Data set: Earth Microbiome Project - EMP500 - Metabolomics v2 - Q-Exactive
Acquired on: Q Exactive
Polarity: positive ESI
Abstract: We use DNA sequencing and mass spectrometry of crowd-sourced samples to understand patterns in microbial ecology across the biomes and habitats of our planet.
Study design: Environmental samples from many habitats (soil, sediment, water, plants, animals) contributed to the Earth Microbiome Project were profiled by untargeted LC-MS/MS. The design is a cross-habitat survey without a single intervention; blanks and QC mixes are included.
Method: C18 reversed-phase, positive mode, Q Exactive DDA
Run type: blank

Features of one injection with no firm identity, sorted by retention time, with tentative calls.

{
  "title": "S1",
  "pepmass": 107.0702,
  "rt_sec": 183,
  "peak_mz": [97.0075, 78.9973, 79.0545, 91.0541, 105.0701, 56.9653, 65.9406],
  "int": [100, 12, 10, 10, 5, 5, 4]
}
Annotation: Likely formula C4H10O3 ([M+H]+, ion C4H11O3+). Some main peaks are unassigned, so the spectrum may be mixed.

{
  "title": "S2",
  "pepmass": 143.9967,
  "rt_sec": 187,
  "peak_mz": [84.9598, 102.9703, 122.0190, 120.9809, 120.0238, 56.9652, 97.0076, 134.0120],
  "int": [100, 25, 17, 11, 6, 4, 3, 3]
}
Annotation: Likely inorganic or metal-containing ion.

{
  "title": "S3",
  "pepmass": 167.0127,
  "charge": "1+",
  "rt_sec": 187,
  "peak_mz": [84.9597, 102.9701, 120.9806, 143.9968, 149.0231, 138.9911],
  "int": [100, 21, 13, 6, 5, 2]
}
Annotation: Likely inorganic or metal-containing ion.

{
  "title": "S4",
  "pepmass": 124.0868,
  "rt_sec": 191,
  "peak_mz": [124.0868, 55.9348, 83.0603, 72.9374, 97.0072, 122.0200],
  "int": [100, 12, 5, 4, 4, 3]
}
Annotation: Tentative composition C6H10N3+. A better scan would help confirm this.

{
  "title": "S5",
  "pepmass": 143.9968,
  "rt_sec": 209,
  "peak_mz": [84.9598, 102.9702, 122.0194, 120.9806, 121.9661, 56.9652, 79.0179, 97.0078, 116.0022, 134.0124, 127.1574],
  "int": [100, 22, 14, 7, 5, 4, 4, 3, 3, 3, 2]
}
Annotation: Likely inorganic or metal-containing ion.

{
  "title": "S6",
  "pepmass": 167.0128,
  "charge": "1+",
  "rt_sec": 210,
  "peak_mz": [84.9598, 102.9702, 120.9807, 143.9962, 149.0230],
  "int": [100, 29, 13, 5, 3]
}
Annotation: Likely inorganic or metal-containing ion.

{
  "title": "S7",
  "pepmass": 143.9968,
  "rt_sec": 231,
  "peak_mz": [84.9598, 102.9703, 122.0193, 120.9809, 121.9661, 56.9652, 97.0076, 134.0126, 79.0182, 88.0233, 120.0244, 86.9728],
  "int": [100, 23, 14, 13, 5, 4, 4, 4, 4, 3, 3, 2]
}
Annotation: Likely inorganic or metal-containing ion.

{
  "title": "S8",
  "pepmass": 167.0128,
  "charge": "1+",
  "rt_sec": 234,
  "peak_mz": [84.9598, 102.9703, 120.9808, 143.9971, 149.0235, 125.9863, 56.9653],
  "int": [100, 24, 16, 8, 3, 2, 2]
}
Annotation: Likely inorganic or metal-containing ion.

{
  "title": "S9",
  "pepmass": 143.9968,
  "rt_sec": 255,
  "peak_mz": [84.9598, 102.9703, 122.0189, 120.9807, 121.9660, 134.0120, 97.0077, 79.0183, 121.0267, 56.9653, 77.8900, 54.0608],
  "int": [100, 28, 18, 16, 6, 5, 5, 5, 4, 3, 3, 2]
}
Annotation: Likely inorganic or metal-containing ion.

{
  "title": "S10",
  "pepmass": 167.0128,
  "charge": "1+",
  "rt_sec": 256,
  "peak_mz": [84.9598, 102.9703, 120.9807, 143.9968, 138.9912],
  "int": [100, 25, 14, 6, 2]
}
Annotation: Likely inorganic or metal-containing ion.

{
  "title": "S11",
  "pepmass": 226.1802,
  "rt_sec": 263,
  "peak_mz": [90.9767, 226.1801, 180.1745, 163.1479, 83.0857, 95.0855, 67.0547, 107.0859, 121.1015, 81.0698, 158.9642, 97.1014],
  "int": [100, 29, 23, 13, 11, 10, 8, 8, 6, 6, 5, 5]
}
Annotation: Tentative composition C13H24NO2+. Some main peaks are unassigned, so the spectrum may be mixed.

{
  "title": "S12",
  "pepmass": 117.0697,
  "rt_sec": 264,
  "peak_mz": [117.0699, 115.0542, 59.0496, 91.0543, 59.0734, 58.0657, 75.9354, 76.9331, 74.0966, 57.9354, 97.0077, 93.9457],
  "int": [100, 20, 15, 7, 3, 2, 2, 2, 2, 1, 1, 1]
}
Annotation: The ion is C9H9+. A better scan would help confirm this.

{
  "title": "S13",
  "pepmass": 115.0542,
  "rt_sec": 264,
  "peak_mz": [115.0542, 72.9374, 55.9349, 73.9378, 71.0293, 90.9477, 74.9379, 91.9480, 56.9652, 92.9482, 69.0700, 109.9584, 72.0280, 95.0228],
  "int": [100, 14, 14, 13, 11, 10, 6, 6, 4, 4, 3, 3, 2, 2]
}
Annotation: Likely inorganic or metal-containing ion.

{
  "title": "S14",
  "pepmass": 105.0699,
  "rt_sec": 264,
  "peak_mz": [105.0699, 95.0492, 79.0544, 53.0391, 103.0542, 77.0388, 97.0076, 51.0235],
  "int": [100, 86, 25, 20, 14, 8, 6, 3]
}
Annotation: The ion is C8H9+.

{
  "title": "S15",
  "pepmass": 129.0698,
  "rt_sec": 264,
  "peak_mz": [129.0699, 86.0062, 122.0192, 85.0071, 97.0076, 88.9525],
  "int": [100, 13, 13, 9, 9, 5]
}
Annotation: The ion is C10H9+. Another ion of the same compound would help confirm this.

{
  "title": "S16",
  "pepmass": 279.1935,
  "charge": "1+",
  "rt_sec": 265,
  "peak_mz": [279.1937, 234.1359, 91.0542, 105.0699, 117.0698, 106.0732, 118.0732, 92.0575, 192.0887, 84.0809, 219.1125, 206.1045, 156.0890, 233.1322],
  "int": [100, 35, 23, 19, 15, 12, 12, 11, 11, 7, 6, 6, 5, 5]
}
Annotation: The ion is C20H24N+. What was isolated is the M+1 isotope of that ion.

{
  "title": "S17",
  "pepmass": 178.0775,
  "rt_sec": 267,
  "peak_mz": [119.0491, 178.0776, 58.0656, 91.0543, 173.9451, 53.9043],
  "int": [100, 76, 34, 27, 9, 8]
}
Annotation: Not annotated.

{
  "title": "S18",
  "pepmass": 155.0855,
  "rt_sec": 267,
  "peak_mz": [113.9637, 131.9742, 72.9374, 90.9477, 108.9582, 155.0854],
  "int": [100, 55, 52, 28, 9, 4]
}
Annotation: Tentative composition C12H11+. Possibly formed in the source. Some main peaks are unassigned, so the spectrum may be mixed.

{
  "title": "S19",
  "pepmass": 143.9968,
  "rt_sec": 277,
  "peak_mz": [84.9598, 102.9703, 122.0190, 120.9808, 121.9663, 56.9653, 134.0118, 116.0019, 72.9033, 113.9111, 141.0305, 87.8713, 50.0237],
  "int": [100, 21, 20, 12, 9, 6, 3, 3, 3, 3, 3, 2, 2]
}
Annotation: Likely inorganic or metal-containing ion.

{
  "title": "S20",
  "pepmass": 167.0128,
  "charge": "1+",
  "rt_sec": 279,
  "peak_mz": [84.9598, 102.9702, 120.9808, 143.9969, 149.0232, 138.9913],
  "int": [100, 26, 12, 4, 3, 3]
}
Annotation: Likely inorganic or metal-containing ion.

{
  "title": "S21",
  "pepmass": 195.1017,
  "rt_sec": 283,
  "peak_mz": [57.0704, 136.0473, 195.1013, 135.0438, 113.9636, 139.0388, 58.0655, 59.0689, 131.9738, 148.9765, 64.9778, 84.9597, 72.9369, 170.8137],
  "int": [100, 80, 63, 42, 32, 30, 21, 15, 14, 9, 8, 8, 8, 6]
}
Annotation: Tentative composition C11H15O3+.
Assigned peaks: 57.0704 = C4H9+ | 135.0438 = C8H7O2+ | 139.0388 = C7H7O3+ | 195.1013 = precursor

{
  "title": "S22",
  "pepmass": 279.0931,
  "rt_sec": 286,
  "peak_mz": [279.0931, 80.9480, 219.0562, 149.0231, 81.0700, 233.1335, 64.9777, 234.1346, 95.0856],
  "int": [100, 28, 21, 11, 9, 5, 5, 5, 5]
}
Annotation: The ion is C18H16OP+.

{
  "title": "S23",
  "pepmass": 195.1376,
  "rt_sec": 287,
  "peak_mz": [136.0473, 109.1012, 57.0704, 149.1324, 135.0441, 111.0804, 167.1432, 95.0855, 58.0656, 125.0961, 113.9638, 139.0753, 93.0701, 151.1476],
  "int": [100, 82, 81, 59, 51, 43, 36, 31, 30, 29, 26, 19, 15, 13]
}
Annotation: The ion is C12H19O2+.
Assigned peaks: 57.0704 = C4H9+ | 93.0701 = C7H9+ | 95.0855 = C7H11+ | 109.1012 = C8H13+ | 111.0804 = C7H11O+ | 125.0961 = C8H13O+ | 139.0753 = C8H11O2+ | 149.1324 = C11H17+ | 151.1476 = C11H19+ | 167.1432 = C11H19O+

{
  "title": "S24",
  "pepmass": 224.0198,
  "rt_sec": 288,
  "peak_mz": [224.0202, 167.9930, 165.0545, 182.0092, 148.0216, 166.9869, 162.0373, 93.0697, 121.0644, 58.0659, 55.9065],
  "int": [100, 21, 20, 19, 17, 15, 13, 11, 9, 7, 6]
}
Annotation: Likely formula C10H9NOS2 ([M+H]+, ion C10H10NOS2+).
Assigned peaks: 93.0697 = C7H9+ | 121.0644 = C8H9O+ | 148.0216 = C8H6NS+ | 162.0373 = C9H8NS+ | 167.9930 = C7H6NS2+ | 182.0092 = C8H8NS2+ | 224.0202 = precursor
Structure candidates for C10H9NOS2 [M+H]+, most likely first: 0.39 1-(1,3-benzothiazol-2-ylsulfanyl)propan-2-one, CC(=O)CSc1nc2ccccc2s1 | 0.04 3-(1,3-benzothiazol-2-ylsulfanyl)prop-2-en-1-ol, OCC=CSc1nc2ccccc2s1 | 0.57 other

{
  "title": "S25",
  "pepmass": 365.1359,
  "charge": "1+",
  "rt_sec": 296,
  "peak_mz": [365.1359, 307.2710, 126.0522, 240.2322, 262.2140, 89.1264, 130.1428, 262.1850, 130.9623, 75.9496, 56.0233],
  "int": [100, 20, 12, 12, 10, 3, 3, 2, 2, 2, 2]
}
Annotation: The ion is C20H22NaO5+. Another ion of the same compound would help confirm this.

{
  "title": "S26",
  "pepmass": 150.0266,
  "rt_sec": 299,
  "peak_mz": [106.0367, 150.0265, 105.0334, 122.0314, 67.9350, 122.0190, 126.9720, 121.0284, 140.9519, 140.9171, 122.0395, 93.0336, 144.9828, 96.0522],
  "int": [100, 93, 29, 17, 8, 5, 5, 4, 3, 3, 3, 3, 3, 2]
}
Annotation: Neutral losses: CO to 122.0314, CO2 to 106.0367.

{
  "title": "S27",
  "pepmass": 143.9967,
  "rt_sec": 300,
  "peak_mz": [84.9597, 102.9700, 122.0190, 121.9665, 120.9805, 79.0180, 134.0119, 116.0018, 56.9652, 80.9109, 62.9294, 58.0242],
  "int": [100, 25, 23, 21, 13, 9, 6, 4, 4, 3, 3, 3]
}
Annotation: Likely inorganic or metal-containing ion.

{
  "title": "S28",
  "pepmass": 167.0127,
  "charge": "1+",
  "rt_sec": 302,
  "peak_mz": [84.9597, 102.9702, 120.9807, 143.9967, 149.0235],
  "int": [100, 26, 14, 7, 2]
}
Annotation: Likely inorganic or metal-containing ion.

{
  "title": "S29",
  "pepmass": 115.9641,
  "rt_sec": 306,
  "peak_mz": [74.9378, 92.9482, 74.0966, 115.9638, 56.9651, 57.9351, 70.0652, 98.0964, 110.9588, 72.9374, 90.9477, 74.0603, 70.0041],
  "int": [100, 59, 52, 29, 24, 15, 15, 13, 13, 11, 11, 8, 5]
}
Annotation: Likely inorganic or metal-containing ion.
